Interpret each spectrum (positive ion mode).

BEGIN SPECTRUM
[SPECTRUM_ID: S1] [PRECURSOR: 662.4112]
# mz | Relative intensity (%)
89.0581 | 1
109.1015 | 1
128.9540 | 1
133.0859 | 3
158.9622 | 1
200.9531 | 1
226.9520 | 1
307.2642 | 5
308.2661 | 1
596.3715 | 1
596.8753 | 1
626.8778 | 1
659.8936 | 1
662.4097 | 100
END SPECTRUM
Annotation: Low-mass fragments fit 133.0859 C6H13O3+, 109.1015 C8H13+. Often a marker: 133.0859 (polyethylene glycol unit); isomers are possible. Retention time: 454 s.

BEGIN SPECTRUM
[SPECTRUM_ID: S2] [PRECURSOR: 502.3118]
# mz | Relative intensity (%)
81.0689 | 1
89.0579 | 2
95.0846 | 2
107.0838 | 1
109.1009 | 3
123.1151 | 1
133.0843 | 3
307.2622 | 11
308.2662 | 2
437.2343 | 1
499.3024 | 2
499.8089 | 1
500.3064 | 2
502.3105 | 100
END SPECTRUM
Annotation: Low-mass fragments fit 109.1009 C8H13+. Retention time: 405 s.

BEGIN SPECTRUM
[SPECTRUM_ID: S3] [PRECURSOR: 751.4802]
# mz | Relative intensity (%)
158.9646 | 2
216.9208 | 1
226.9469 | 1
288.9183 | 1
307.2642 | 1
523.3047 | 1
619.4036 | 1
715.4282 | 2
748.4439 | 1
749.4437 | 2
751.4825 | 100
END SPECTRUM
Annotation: Tentative composition C36H72NaO14+. A better scan would help confirm this. Retention time: 422 s.

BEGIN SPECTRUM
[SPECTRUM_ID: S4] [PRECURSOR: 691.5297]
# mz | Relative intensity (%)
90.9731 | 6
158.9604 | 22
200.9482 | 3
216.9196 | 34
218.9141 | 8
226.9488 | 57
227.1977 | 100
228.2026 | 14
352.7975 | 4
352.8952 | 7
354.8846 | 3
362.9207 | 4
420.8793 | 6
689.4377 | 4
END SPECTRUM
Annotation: Reads as inorganic or metal-containing ion. Confidence 0.80. Retention time: 588 s.

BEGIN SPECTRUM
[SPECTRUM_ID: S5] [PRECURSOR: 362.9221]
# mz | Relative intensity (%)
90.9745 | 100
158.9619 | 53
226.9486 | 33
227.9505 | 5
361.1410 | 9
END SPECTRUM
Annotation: Reads as inorganic or metal-containing ion. Confidence 0.80. Retention time: 607 s.

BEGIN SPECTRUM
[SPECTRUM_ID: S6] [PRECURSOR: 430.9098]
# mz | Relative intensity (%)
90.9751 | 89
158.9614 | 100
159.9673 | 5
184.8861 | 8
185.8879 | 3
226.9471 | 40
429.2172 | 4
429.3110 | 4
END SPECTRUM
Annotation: Reads as inorganic or metal-containing ion. Confidence 0.80. Retention time: 588 s.

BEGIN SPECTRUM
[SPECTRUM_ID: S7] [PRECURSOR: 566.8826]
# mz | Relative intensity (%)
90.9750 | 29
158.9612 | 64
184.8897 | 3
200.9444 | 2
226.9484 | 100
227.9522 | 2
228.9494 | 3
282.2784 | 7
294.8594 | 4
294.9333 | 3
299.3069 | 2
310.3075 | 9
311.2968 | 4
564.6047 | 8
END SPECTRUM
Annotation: Reads as inorganic or metal-containing ion. Confidence 0.80. Retention time: 603 s.

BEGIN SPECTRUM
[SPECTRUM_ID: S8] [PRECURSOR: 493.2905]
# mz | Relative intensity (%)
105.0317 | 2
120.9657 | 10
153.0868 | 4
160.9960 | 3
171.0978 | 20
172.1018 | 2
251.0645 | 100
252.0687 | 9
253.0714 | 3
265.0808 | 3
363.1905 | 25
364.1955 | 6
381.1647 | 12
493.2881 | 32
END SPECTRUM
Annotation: Likely formula C22H47O8P ([M+Na]+, ion C22H47NaO8P+). Confidence 0.82. Retention time: 421 s.
Peak assignments: 251.0645: C7H17NaO6P+; 363.1905: C15H33NaO6P+; 381.1647: C14H31NaO8P+; 493.2881: C22H47NaO8P+ precursor

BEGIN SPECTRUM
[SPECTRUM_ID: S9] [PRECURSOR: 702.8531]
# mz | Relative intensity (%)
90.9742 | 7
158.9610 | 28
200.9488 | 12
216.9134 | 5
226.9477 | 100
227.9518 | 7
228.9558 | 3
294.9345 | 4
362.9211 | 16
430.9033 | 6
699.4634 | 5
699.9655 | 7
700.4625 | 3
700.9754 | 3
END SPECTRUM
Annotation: Likely salt cluster ion: C7H14O21P2Na9+. Confidence 0.82. Retention time: 613 s.

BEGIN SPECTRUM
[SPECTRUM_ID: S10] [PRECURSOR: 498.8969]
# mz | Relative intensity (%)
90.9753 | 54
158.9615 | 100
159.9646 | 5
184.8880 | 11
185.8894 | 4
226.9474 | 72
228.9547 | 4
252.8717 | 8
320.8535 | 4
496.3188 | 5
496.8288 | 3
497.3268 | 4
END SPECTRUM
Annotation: Reads as inorganic or metal-containing ion. Confidence 0.80. Retention time: 593 s.

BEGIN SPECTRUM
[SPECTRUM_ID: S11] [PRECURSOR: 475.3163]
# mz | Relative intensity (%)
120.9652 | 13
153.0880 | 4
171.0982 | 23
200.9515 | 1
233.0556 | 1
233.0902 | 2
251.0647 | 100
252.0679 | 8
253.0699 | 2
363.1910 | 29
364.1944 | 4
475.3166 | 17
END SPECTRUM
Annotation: Likely formula C23H49O6P ([M+Na]+, ion C23H49NaO6P+). Confidence 0.79. Retention time: 508 s.
Peak assignments: 171.0982: C7H16NaO3+; 251.0647: C7H17NaO6P+; 363.1910: C15H33NaO6P+; 475.3166: C23H49NaO6P+ precursor

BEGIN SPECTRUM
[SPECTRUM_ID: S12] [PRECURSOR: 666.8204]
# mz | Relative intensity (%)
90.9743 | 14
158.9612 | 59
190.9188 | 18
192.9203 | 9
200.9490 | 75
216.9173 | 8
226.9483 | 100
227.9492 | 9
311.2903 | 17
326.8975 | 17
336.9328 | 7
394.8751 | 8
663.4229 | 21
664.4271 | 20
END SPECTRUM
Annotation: Reads as inorganic or metal-containing ion. Confidence 0.80. Retention time: 610 s.

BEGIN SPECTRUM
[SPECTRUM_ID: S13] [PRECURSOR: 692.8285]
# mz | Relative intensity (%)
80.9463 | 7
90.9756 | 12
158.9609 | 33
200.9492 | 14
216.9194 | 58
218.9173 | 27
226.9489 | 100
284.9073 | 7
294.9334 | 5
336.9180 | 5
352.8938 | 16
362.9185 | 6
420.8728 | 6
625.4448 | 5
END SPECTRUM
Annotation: Reads as inorganic or metal-containing ion. Confidence 0.80. Retention time: 592 s.

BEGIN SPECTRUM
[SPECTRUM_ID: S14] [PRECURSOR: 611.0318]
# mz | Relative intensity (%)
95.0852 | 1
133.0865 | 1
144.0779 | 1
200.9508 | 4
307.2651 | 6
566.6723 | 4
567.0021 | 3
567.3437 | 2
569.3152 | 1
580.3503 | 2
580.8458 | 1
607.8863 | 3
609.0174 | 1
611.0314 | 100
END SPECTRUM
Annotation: Reads as inorganic or metal-containing ion. A better scan would help confirm this. Confidence 0.78. Retention time: 447 s.

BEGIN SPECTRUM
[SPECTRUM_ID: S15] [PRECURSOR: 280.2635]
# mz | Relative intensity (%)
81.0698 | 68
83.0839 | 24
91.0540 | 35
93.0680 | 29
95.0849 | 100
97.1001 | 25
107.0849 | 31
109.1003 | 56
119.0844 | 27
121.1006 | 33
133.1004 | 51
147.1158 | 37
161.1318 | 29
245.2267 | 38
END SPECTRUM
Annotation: Tentatively the lipid FA 18:2 amide (C18H33NO, [M+H]+). Confidence 0.55. Retention time: 447 s.
Peak assignments: 81.0698: C6H9+; 91.0540: C7H7+; 95.0849: C7H11+; 97.1001: C7H13+; 107.0849: C8H11+; 109.1003: C8H13+; 119.0844: C9H11+; 121.1006: C9H13+; 133.1004: C10H13+; 147.1158: C11H15+; 245.2267: C18H29+

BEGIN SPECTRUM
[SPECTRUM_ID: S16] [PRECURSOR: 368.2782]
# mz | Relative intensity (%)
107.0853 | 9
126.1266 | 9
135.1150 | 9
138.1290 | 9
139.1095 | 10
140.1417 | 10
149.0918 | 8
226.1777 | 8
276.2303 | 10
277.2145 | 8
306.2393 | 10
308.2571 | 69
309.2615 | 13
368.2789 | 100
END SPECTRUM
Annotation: Tentative composition C21H38NO4+. A better scan would help confirm this. Confidence 0.87. Retention time: 426 s.
Peak assignments: 107.0853: C8H11+; 126.1266: C8H16N+; 308.2571: C19H34NO2+; 368.2789: C21H38NO4+ precursor

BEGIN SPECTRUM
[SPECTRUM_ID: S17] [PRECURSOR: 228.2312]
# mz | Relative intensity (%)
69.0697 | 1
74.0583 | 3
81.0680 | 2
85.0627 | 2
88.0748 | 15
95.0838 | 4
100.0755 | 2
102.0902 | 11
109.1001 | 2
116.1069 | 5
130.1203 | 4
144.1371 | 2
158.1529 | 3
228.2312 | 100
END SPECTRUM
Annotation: Tentatively Tetradecanamide, CCCCCCCCCCCCCC(N)=O or a related isomer (C14H29NO, [M+H]+). A better scan would help confirm this. Confidence 0.69. Retention time: 422 s.
Chance of each structure for C14H29NO [M+H]+: Tetradecanamide, CCCCCCCCCCCCCC(N)=O, p=0.69; not listed, p=0.31
Peak assignments: 69.0697: C5H9+; 88.0748: C4H10NO+; 100.0755: C5H10NO+; 109.1001: C8H13+; 116.1069: C6H14NO+; 144.1371: C8H18NO+; 158.1529: C9H20NO+; 228.2312: C14H30NO+ precursor

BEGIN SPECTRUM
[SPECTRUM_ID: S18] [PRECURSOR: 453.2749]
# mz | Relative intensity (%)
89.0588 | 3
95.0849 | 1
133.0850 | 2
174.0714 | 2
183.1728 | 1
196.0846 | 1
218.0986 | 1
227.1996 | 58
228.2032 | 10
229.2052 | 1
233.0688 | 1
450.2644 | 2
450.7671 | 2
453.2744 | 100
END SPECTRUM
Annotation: Tentatively Repaglinide, CCOc1cc(CC(=O)NC(CC(C)C)c2ccccc2N2CCCCC2)ccc1C(=O)O (C27H36N2O4, [M+H]+). A better scan would help confirm this. Confidence 0.56. Retention time: 414 s.
Chance of each structure for C27H36N2O4 [M+H]+: Repaglinide, CCOc1cc(CC(=O)NC(CC(C)C)c2ccccc2N2CCCCC2)ccc1C(=O)O, p=0.56; not listed, p=0.44
Peak assignments: 227.1996: C14H27O2+; 453.2744: C27H37N2O4+ precursor

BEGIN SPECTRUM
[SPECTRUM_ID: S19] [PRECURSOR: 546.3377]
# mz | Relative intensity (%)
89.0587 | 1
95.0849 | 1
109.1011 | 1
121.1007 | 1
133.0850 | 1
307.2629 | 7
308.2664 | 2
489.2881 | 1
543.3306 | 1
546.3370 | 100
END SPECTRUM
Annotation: Low-mass fragments fit 121.1007 C9H13+, 109.1011 C8H13+, 95.0849 C7H11+. Retention time: 405 s.

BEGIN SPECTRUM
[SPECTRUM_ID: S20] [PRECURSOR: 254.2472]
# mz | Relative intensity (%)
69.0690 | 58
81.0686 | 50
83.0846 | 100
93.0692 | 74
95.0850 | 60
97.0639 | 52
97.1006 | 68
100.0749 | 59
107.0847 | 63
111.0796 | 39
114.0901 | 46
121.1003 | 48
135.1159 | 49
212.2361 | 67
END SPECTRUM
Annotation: Tentatively the lipid FA 16:1 amide (C16H31NO, [M+H]+). Confidence 0.51. Retention time: 434 s.
Peak assignments: 69.0690: C5H9+; 83.0846: C6H11+; 93.0692: C7H9+; 95.0850: C7H11+; 97.0639: C6H9O+; 97.1006: C7H13+; 100.0749: C5H10NO+; 107.0847: C8H11+; 111.0796: C7H11O+; 121.1003: C9H13+; 135.1159: C10H15+; 212.2361: C14H30N+

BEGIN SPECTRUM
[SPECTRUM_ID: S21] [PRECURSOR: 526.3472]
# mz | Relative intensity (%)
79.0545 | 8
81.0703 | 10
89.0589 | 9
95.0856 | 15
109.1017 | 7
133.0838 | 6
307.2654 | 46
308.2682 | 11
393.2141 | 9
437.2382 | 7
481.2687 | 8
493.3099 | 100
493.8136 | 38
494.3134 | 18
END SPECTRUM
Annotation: Low-mass fragments fit 95.0856 C7H11+, 81.0703 C6H9+, 79.0545 C6H7+. Retention time: 472 s.

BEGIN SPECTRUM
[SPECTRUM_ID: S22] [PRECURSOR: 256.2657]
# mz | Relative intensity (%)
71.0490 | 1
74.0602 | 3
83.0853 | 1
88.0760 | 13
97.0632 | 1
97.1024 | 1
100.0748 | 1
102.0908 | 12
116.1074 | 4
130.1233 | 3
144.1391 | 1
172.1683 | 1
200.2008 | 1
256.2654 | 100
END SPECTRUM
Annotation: Low-mass fragments fit 116.1074 C6H14NO+, 88.0760 C4H10NO+. Retention time: 468 s.

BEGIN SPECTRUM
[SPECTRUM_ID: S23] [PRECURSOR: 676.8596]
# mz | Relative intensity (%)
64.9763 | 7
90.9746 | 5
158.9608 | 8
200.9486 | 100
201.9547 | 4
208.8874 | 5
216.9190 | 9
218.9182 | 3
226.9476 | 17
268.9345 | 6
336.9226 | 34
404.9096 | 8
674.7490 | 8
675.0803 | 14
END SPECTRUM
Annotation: Reads as inorganic or metal-containing ion. Confidence 0.80. Retention time: 610 s.

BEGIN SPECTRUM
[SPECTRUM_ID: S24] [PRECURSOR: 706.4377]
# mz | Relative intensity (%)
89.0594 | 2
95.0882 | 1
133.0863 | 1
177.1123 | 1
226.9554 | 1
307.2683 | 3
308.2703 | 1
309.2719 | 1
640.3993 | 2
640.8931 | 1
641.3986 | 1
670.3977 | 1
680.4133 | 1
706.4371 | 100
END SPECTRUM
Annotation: Low-mass fragments fit 133.0863 C6H13O3+, 89.0594 C4H9O2+. Often a marker: 133.0863 (polyethylene glycol unit), 89.0594 (polyethylene glycol unit); isomers are possible. Retention time: 453 s.

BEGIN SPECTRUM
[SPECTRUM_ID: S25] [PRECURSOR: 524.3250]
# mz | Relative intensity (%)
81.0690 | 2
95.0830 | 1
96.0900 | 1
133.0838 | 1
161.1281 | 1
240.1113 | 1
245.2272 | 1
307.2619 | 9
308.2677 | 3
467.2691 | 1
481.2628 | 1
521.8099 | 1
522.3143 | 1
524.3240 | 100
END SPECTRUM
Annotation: Low-mass fragments fit 161.1281 C7H17N2O2+. Retention time: 406 s.

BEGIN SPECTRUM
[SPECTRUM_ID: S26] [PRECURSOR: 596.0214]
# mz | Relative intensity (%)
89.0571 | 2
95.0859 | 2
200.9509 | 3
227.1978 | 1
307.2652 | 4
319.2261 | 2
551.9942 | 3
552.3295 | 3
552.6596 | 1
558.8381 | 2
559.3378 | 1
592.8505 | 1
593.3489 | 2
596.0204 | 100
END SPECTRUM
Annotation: Low-mass fragments fit 95.0859 C7H11+. Retention time: 448 s.

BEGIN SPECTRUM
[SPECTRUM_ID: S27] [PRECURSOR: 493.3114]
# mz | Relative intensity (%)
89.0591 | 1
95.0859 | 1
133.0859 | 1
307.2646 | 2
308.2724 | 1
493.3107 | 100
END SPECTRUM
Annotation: Low-mass fragments fit 133.0859 C6H13O3+, 95.0859 C7H11+, 89.0591 C4H9O2+. Often a marker: 133.0859 (polyethylene glycol unit), 89.0591 (polyethylene glycol unit); isomers are possible. Retention time: 473 s.

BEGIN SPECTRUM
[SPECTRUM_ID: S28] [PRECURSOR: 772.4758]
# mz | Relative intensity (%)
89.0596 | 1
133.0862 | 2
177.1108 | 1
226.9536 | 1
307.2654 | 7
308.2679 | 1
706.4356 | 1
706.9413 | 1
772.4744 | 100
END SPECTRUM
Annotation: Low-mass fragments fit 133.0862 C6H13O3+, 89.0596 C4H9O2+. Often a marker: 133.0862 (polyethylene glycol unit); isomers are possible. Retention time: 451 s.

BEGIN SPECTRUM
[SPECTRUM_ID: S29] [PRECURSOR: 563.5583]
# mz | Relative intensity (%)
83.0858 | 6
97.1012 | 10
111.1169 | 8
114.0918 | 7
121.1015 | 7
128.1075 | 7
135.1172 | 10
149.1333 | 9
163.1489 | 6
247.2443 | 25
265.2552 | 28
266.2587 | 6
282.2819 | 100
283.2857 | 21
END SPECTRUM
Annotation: Possibly a dimer of the ion at 282.2819. Low-mass fragments fit 135.1172 C10H15+, 121.1015 C9H13+, 114.0918 C6H12NO+, 111.1169 C8H15+, 97.1012 C7H13+, 83.0858 C6H11+. Retention time: 476 s.

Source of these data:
Source given for the study: Marine Sediment
Mass spectrometer: impact
Study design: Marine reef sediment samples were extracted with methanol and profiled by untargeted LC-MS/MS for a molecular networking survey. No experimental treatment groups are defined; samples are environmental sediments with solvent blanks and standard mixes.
Run details: method: C18 RP-UHPLC, positive mode, Bruker maXis Impact; material: marine reef sediment; extract: 50% methanol
Dataset: SEED Sediment Samples Dec 2018
Tags: Marine Sediment, Reef, Soil
